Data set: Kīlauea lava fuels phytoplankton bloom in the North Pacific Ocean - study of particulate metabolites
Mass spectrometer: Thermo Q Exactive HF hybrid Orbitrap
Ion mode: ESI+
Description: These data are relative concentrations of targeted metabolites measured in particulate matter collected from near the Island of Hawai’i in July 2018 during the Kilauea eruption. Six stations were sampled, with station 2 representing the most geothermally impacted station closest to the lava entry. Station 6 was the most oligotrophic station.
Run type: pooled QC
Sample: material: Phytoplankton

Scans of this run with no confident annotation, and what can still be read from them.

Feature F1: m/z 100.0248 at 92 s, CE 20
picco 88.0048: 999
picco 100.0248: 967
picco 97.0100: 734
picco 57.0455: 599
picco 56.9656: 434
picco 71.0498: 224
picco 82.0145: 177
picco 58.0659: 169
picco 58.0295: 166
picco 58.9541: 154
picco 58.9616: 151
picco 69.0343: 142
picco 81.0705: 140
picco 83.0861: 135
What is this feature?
No confident match or formula. The spectrum may be mixed.

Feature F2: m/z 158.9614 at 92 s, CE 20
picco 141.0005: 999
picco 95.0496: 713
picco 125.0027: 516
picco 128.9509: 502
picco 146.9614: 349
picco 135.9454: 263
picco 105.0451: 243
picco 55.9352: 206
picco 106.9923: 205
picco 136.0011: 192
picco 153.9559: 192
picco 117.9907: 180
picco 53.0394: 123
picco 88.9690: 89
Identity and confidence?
Neutral losses: CH2O to 128.9509.

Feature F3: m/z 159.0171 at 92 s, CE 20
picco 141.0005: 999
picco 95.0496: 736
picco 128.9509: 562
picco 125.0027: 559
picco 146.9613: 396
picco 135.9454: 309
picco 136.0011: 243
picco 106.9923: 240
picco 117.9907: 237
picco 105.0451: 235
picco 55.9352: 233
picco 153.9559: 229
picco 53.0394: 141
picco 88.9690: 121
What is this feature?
No confident match or formula. The spectrum may be mixed.

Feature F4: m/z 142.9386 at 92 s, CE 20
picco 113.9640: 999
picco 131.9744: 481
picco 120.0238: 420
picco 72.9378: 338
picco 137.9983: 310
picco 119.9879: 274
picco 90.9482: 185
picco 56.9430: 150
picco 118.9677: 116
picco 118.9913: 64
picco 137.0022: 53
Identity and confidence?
Likely inorganic or metal-containing ion. Estimated probability 0.80. The spectrum may be mixed.

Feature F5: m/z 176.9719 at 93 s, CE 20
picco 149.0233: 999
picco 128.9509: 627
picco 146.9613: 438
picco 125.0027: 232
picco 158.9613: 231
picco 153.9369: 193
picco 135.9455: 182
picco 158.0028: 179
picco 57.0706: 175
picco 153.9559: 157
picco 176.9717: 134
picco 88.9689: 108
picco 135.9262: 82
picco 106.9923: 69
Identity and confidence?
Probably not a sample metabolite as such: iron adduct ion, FeC3H7NO4+. Estimated probability 0.95. The spectrum may be mixed.

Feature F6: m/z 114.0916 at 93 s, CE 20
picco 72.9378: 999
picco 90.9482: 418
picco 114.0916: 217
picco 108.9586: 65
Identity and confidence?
Tentative composition C6H12NO+. Some main peaks are unassigned, so the spectrum may be mixed. The spectrum may be mixed.

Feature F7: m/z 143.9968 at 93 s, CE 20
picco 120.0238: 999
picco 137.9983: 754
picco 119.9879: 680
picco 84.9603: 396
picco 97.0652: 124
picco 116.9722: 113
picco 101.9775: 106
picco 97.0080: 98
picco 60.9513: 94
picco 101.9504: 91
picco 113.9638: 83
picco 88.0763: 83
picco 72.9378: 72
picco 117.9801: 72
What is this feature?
Unassigned.

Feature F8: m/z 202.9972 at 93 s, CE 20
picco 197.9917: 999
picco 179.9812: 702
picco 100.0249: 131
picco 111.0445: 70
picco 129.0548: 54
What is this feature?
Probably not a sample metabolite as such: magnesium adduct ion, MgC4H7N2O4S+. Estimated probability 0.50.

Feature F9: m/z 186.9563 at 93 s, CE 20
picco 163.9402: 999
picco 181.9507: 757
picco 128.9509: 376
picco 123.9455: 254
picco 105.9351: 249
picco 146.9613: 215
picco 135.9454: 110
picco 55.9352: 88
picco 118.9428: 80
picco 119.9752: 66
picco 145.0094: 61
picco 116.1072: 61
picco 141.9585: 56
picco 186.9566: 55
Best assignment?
Likely inorganic or metal-containing ion. Estimated probability 0.80.

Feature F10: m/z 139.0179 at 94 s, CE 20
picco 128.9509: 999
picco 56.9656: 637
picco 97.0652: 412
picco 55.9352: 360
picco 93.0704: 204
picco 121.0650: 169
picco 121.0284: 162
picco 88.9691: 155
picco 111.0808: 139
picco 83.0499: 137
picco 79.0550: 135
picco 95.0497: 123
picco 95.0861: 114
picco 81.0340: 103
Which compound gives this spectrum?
Unknown.

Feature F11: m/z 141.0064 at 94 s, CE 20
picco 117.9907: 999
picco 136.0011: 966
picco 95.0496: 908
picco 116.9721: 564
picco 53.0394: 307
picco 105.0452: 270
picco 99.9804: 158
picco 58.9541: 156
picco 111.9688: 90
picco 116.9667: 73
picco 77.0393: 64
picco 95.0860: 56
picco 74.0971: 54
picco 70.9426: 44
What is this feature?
No annotation. The spectrum may be mixed.

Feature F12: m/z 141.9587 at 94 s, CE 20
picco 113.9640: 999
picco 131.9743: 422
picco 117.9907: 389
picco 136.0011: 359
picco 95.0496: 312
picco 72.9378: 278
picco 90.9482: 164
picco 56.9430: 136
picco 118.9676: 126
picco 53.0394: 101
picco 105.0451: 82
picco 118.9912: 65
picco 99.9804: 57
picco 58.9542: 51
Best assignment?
Probably not a sample metabolite as such: iron adduct ion, FeC3H4NO2+. A better scan would help confirm this. Estimated probability 0.95. The spectrum may be mixed.

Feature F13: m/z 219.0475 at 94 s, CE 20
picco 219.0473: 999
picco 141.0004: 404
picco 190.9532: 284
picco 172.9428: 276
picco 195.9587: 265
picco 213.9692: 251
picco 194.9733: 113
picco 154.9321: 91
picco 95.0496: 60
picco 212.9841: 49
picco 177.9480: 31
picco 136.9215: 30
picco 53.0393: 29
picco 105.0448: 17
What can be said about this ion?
[M+H]+ of C12H10O2S: Diphenylsulfone, O=S(=O)(c1ccccc1)c1ccccc1. The spectrum may be mixed.

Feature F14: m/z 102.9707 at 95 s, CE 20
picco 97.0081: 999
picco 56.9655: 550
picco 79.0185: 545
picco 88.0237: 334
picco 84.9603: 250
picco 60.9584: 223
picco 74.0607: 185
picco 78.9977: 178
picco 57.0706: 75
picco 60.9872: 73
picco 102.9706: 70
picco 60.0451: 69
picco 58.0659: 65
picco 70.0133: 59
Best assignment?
Neutral losses: CH2O2 to 56.9655. The spectrum may be mixed.

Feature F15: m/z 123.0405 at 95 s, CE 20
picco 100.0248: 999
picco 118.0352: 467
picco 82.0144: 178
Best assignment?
Probably not a sample metabolite as such: magnesium adduct ion, MgC4H7N2O+. Estimated probability 0.89.

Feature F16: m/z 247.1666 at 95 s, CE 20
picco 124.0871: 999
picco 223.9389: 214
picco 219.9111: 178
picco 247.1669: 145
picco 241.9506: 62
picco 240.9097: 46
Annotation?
Tentative composition C12H19N6+. A better scan would help confirm this. Estimated probability 0.87.
Annotated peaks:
- 247.1669 precursor
- 124.0871 C6H10N3+

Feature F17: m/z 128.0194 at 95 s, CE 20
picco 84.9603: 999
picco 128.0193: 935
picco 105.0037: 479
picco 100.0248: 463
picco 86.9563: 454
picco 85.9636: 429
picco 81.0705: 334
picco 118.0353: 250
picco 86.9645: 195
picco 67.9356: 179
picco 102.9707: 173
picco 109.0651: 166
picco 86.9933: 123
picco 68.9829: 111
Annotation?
Neutral losses: CO to 100.0248.

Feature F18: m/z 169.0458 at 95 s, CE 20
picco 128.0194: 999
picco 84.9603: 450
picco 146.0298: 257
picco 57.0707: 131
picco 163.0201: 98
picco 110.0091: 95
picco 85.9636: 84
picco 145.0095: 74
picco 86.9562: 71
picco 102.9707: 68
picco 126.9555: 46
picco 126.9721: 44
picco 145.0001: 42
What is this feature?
Probably not a sample metabolite as such: magnesium adduct ion, MgC5H9N2O3+. Estimated probability 0.52. The spectrum may be mixed.

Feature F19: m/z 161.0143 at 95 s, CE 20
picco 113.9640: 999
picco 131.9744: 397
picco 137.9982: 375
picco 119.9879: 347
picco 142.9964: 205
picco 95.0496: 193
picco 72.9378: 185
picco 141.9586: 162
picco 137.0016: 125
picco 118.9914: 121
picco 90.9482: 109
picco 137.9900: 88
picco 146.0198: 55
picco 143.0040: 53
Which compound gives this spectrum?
Probably not a sample metabolite as such: chromium adduct ion, CrC3H11NO3+. Estimated probability 0.82.

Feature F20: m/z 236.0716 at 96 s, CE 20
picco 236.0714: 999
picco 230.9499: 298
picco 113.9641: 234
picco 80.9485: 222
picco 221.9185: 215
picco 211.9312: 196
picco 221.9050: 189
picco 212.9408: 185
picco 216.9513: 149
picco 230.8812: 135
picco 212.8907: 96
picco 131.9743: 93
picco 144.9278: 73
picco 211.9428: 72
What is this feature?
Tentative composition C10H15NNaO2S+. Another ion of the same compound would help confirm this.

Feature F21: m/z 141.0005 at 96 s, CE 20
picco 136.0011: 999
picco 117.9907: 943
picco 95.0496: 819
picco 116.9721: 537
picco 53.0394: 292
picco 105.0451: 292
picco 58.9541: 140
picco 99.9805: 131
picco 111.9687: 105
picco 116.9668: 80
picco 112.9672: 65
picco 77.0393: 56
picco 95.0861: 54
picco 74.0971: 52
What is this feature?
The ion is C6H5O2S+. May be an in-source fragment. Some main peaks are unassigned, so the spectrum may be mixed. The spectrum may be mixed.

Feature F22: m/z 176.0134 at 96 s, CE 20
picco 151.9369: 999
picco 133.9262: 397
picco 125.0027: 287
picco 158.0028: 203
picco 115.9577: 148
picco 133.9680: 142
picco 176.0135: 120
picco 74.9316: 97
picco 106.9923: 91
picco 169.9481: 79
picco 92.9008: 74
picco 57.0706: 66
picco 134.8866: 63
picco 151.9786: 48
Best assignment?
Likely inorganic or metal-containing ion. Estimated probability 0.80. The spectrum may be mixed.

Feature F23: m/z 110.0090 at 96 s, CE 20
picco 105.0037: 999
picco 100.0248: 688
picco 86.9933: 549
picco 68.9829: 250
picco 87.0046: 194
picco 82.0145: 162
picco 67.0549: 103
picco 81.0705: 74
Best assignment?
Probably not a sample metabolite as such: magnesium adduct ion, MgC3H4NO2+. Estimated probability 0.97. The spectrum may be mixed.

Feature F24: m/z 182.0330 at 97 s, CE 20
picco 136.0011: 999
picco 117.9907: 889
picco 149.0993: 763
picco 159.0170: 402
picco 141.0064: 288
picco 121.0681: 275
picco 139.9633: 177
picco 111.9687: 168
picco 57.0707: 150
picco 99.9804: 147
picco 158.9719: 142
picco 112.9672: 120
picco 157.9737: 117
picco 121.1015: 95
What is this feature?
Not annotated.

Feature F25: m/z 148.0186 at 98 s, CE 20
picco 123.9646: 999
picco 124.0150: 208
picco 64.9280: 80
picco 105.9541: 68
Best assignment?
Likely inorganic or metal-containing ion. Estimated probability 0.80.

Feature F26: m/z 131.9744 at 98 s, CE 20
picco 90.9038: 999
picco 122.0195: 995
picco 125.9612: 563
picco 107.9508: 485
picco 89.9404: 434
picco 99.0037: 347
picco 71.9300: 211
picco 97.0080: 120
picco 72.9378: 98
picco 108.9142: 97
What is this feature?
Likely inorganic or metal-containing ion. Estimated probability 0.80.

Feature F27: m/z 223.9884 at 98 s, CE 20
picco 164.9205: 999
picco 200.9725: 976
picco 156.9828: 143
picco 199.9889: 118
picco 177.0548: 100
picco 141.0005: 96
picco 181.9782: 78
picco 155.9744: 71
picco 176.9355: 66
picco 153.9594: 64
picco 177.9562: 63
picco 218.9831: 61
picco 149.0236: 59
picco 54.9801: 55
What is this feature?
Likely inorganic or metal-containing ion. Estimated probability 0.80.

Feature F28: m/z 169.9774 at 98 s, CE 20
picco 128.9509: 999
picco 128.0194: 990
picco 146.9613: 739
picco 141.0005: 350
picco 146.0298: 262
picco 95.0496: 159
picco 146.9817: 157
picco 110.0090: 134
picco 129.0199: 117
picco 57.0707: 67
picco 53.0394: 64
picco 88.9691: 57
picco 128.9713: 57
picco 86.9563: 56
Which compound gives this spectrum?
Probably not a sample metabolite as such: iron adduct ion, FeC4H6N2O2+. Estimated probability 0.85.

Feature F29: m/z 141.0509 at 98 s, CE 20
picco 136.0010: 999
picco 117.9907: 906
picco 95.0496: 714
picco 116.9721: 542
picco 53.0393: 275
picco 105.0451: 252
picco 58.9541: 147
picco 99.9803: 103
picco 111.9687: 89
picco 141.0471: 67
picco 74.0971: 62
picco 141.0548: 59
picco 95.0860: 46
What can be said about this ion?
Not annotated. The spectrum may be mixed.
